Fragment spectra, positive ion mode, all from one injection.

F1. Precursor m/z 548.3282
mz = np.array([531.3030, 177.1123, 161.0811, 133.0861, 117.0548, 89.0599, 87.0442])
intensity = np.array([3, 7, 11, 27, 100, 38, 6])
assignment = ["", "C8H17O4+", "C7H13O4+", "C6H13O3+", "C5H9O3+", "C4H9O2+", "C4H7O2+"]
Likely COC(=O)COCCOCCOCCOCCOCCOCCOCCOCCOCCOCCO (C23H46O13, [M+NH4]+). Class: Carboxylic acids and derivatives. Confidence 0.73. Retention time: 5.0 min.
Candidates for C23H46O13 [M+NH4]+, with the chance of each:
  COC(=O)COCCOCCOCCOCCOCCOCCOCCOCCOCCOCCO, p=73%
  O=C(O)CCOCCOCCOCCOCCOCCOCCOCCOCCOCCOCCO, p=4%
  none of these, p=23%

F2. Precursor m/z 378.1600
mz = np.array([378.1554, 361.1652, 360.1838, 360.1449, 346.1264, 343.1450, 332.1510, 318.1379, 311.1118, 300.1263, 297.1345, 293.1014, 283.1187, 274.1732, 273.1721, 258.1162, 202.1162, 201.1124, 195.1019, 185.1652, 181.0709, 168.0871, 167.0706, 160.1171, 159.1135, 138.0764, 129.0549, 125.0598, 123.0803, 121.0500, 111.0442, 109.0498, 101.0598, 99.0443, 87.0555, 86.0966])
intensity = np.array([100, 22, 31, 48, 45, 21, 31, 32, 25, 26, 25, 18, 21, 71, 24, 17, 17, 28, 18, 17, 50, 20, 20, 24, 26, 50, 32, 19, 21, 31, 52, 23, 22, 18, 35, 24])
Precursor loses C2H4O2 to 318.1379. Small ions: 159.1135 C7H15N2O2+, 129.0549 C6H9O3+, 125.0598 C7H9O2+, 123.0803 C8H11O+, 121.0500 C4H9O4+, 111.0442 C6H7O2+, 109.0498 C3H9O4+, 101.0598 C5H9O2+, 99.0443 C5H7O2+, 87.0555 C3H7N2O+, 86.0966 C5H12N+. Commonly read as 86.0966 (leucine or isoleucine immonium), though other structures fit. Retention time: 5.0 min.

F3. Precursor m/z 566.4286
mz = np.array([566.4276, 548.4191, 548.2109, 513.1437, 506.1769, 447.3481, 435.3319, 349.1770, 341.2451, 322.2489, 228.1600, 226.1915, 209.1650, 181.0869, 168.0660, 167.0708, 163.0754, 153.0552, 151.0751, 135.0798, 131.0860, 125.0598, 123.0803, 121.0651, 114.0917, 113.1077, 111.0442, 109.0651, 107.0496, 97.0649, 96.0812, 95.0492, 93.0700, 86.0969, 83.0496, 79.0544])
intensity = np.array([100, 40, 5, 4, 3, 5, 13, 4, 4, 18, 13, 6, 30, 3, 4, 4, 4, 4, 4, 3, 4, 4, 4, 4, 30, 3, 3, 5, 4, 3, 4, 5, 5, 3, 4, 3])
assignment = ["C30H56N5O5+ (precursor)", "C30H54N5O4+", "", "", "", "", "C24H43N4O3+", "", "C18H33N2O4+", "C18H32N3O2+", "C12H22NO3+", "C12H24N3O+", "C12H21N2O+", "C10H13O3+", "C8H10NO3+", "C9H11O3+", "C10H11O2+", "C8H9O3+", "C9H11O2+", "C9H11O+", "C10H11+", "C7H9O2+", "C8H11O+", "C8H9O+", "C6H12NO+", "C6H13N2+", "C6H7O2+", "C7H9O+", "C7H7O+", "C6H9O+", "C6H10N+", "C6H7O+", "C7H9+", "C5H12N+", "C5H7O+", "C6H7+"]
[M+H]+ of C30H55N5O5; best candidate, uncertain: O=C1CCCCCNC(=O)CCCCCNC(=O)CCCCCNC(=O)CCCCCNC(=O)CCCCCN1. Confidence 0.51. Retention time: 4.9 min.
Candidates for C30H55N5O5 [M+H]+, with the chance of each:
  O=C1CCCCCNC(=O)CCCCCNC(=O)CCCCCNC(=O)CCCCCNC(=O)CCCCCN1, p=51%
  none of these, p=49%

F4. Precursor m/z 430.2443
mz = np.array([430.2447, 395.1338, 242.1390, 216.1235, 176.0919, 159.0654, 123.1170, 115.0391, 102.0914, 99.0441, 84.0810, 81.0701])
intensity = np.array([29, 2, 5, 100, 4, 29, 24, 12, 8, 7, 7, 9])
assignment = ["C21H36NO8+ (precursor)", "", "C12H20NO4+", "C10H18NO4+", "C7H14NO4+", "C7H11O4+", "C9H15+", "C5H7O3+", "C5H12NO+", "C5H7O2+", "C5H10N+ tetrahydropyridinium (piperidine type)", "C6H9+"]
Likely COC(=O)CCC(=O)OCCN1C(C)(C)CC(OC(=O)CCC(=O)OC)CC1(C)C (C21H35NO8, [M+H]+). Class: Carboxylic acids and derivatives. Confidence 0.77. Retention time: 4.9 min.
Candidates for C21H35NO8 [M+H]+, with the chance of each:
  COC(=O)CCC(=O)OCCN1C(C)(C)CC(OC(=O)CCC(=O)OC)CC1(C)C, p=77%
  none of these, p=23%

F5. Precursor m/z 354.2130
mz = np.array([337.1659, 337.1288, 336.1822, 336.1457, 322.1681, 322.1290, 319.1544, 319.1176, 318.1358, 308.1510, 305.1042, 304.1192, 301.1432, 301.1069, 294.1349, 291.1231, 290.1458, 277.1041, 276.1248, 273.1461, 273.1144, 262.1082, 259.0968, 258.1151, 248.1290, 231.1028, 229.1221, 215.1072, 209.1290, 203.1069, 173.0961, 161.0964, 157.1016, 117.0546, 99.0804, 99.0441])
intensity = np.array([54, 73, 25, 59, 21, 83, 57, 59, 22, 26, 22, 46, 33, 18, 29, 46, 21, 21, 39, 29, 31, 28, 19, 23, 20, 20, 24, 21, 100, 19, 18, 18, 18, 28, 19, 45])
Best ion formula, uncertain: C15H32NO8+. This spectrum alone may not be enough to confirm it. Much of the strong signal is not assigned to this ion. Retention time: 4.9 min.

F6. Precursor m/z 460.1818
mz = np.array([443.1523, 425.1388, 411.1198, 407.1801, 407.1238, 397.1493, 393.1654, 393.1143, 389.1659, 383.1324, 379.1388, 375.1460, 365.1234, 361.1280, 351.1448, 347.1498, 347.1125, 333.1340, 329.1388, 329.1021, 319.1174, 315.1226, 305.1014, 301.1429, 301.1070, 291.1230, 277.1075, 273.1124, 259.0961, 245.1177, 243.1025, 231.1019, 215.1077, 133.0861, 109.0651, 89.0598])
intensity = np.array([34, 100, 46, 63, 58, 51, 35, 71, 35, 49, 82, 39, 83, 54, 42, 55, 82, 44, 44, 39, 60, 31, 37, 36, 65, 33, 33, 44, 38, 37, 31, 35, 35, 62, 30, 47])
assignment = ["", "", "", "C17H29NO10+•", "", "C19H25O9+", "", "", "", "", "C19H23O8+", "", "C18H21O8+", "C19H21O7+", "C18H23O7+", "C19H23O6+", "C18H19O7+", "C18H21O6+", "C19H21O5+", "C18H17O6+", "C17H19O6+", "C18H19O5+", "", "C18H21O4+", "C17H17O5+", "C16H19O5+", "C15H17O5+", "", "", "C15H17O3+", "C15H15O3+", "C14H15O3+", "C14H15O2+", "C6H13O3+", "C7H9O+", "C4H9O2+"]
Composition C20H30NO11+; not identified further. Confidence 0.99. Retention time: 5.0 min.

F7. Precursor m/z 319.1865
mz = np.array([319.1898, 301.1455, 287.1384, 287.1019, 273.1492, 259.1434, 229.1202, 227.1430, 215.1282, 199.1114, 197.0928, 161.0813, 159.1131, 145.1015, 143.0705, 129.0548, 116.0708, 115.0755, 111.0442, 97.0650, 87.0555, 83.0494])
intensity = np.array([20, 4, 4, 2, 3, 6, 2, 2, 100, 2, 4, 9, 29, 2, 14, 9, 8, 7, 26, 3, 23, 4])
Small ions: 161.0813 C7H13O4+, 159.1131 C7H15N2O2+, 143.0705 C7H11O3+, 129.0548 C6H9O3+, 116.0708 C5H10NO2+, 115.0755 C6H11O2+, 111.0442 C6H7O2+, 87.0555 C3H7N2O+. Tentative formulas, best first: C14H27N2O6+ 0.36. Retention time: 4.9 min.

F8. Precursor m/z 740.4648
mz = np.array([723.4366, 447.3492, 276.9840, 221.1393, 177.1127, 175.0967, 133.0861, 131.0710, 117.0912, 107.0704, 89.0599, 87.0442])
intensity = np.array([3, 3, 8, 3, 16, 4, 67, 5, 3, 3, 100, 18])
assignment = ["", "", "C8H5O11+", "", "C8H17O4+", "C8H15O4+", "C6H13O3+", "C6H11O3+", "", "", "C4H9O2+", "C4H7O2+"]
Likely HO-PEG16-OH, OCCOCCOCCOCCOCCOCCOCCOCCOCCOCCOCCOCCOCCOCCOCCOCCO (C32H66O17, [M+NH4]+). Class: Organooxygen compounds. Confidence 0.83. Retention time: 5.0 min.
Candidates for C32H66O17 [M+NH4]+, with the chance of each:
  HO-PEG16-OH, OCCOCCOCCOCCOCCOCCOCCOCCOCCOCCOCCOCCOCCOCCOCCOCCO, p=83%
  none of these, p=17%

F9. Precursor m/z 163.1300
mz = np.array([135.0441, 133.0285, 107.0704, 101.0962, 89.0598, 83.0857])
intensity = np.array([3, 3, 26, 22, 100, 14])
Small ions: 89.0598 C4H9O2+. Commonly read as 89.0598 (polyethylene glycol unit), though other structures fit. Retention time: 4.9 min.

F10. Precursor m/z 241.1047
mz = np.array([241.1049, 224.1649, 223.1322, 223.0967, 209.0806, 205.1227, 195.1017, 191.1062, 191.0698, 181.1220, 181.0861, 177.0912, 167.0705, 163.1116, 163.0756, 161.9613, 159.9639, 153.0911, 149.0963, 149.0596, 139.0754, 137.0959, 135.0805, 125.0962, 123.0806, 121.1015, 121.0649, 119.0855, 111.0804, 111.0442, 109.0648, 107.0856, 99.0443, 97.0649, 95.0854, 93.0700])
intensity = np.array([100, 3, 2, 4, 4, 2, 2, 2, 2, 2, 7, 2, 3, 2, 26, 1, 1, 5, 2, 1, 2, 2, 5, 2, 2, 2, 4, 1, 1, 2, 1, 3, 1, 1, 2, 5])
assignment = ["C10H18NaO5+ (precursor)", "", "", "", "", "", "", "", "", "", "C10H13O3+", "", "C9H11O3+", "", "C10H11O2+", "", "", "C9H13O2+", "C10H13O+", "C9H9O2+", "C8H11O2+", "C9H13O+", "C9H11O+", "C8H13O+", "C8H11O+", "C9H13+", "C8H9O+", "C9H11+", "C7H11O+", "C6H7O2+", "C7H9O+", "C8H11+", "C5H7O2+", "C6H9O+", "C7H11+", "C7H9+"]
Ion C10H18NaO5+, likely [M+Na]+ of C10H18O5; structure open. Confidence 0.80. Retention time: 5.0 min.

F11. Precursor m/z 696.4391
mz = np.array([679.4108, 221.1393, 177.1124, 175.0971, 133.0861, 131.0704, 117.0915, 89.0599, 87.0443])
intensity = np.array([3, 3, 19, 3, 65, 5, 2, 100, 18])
assignment = ["", "", "C8H17O4+", "", "C6H13O3+", "C6H11O3+", "", "C4H9O2+", "C4H7O2+"]
Likely HO-PEG15-OH, OCCOCCOCCOCCOCCOCCOCCOCCOCCOCCOCCOCCOCCOCCOCCO (C30H62O16, [M+NH4]+). Class: Organooxygen compounds. Confidence 0.89. Retention time: 4.9 min.
Candidates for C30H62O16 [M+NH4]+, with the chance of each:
  HO-PEG15-OH, OCCOCCOCCOCCOCCOCCOCCOCCOCCOCCOCCOCCOCCOCCOCCO, p=89%
  none of these, p=11%

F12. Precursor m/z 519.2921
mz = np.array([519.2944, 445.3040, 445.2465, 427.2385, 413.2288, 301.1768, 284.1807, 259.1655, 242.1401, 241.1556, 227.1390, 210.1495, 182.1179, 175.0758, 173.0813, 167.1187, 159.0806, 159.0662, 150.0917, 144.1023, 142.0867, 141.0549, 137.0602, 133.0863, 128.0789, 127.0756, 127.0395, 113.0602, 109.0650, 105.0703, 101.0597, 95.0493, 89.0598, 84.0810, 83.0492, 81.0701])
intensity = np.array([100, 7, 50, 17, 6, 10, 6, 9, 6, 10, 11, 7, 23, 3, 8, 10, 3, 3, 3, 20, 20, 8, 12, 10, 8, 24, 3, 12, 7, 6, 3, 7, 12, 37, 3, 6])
assignment = ["C24H43N2O10+ (precursor)", "", "", "", "C20H33N2O7+", "C14H25N2O5+", "", "C12H23N2O4+", "", "C12H21N2O3+", "C11H19N2O3+", "C12H20NO2+", "C10H16NO2+", "C11H11O2+", "C8H13O4+", "C9H15N2O+", "C11H11O+", "C7H11O4+", "C9H12NO+", "C7H14NO2+", "C7H12NO2+", "C7H9O3+", "C8H9O2+", "C6H13O3+", "", "C7H11O2+", "C6H7O3+", "C6H9O2+", "C7H9O+", "C8H9+", "C5H9O2+", "C6H7O+", "C4H9O2+", "C5H10N+", "C5H7O+", "C6H9+"]
Best ion formula, uncertain: C24H43N2O10+. Confidence 0.52. Retention time: 4.8 min.

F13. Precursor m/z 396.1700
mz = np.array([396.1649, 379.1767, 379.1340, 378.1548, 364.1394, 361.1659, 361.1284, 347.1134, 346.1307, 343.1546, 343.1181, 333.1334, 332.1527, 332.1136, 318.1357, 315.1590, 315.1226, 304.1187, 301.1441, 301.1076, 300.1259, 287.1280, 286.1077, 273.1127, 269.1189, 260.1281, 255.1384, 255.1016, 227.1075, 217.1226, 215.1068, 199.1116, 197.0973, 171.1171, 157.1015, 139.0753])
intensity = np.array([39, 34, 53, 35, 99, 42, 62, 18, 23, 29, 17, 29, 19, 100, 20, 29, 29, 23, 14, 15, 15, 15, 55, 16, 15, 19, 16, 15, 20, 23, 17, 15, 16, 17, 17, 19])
Probably not a sample metabolite as such: calcium adduct ion, CaC18H30NO6+. Confidence 0.70. Retention time: 5.0 min.

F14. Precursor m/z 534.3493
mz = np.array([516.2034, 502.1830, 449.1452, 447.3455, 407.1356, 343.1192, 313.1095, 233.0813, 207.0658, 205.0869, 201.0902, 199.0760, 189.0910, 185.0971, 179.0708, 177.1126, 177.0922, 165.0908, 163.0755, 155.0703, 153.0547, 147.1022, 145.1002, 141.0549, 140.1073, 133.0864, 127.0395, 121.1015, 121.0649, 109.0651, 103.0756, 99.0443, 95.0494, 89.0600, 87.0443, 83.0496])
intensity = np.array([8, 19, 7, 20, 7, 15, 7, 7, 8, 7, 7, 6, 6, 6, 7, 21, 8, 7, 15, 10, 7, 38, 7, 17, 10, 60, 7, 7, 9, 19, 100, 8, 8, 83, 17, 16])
assignment = ["", "", "", "", "", "", "", "C13H13O4+", "C11H11O4+", "C12H13O3+", "", "C13H11O2+", "C12H13O2+", "C13H13O+", "C10H11O3+", "C8H17O4+", "C11H13O2+", "C10H13O2+", "C10H11O2+", "C8H11O3+", "C8H9O3+", "C7H15O3+", "", "C7H9O3+", "", "C6H13O3+", "C6H7O3+", "C9H13+", "C8H9O+", "C7H9O+", "C5H11O2+", "C5H7O2+", "C6H7O+", "C4H9O2+", "C4H7O2+", "C5H7O+"]
Ion C23H52NO12+, likely [M+NH4]+ of C23H48O12; structure open. Class: Organooxygen compounds. Confidence 0.74. Retention time: 4.8 min.
Candidates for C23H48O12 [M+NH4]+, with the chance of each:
  COCCOCCOCCOCCOCCOCCOCCOCCOCCOCCOCCO, p=45%
  none of these, p=55%

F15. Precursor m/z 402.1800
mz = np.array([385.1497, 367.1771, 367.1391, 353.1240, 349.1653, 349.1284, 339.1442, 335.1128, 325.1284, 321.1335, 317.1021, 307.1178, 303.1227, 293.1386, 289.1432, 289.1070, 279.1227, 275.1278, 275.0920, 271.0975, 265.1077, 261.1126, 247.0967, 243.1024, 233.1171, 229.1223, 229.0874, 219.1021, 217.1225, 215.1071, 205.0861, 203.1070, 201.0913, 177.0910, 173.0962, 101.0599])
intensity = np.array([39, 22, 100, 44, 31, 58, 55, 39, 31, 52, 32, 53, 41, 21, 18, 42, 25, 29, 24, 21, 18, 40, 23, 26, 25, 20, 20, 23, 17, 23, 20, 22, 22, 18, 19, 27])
Probably not a sample metabolite as such: calcium adduct ion, CaC17H32NO7+. Confidence 0.85. Retention time: 5.0 min.

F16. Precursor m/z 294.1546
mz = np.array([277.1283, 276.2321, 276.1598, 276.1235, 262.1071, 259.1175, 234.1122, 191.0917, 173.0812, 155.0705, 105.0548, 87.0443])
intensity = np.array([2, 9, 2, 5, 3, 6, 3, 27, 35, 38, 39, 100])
assignment = ["", "", "", "", "", "C12H19O6+", "", "C8H15O5+", "C8H13O4+", "C8H11O3+", "C4H9O3+", "C4H7O2+"]
[M+NH4]+ of C12H20O7; best candidate, uncertain: 3R-[3R-(3R-Hydroxybutyryloxy)-butyryloxy)buteric acid, CC(O)CC(=O)OC(C)CC(=O)OC(C)CC(=O)O. Class: Carboxylic acids and derivatives. Confidence 0.70. Retention time: 5.0 min.
Candidates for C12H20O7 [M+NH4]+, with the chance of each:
  3R-[3R-(3R-Hydroxybutyryloxy)-butyryloxy)buteric acid, CC(O)CC(=O)OC(C)CC(=O)OC(C)CC(=O)O, p=70%
  none of these, p=30%

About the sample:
Source given for the study: environmental samples
Acquired on: Q Exactive
Preparation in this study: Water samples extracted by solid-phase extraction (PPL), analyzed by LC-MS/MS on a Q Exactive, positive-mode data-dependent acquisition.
Setting: coral reef, Moorea
Extract: solid-phase extraction (PPL)
Material: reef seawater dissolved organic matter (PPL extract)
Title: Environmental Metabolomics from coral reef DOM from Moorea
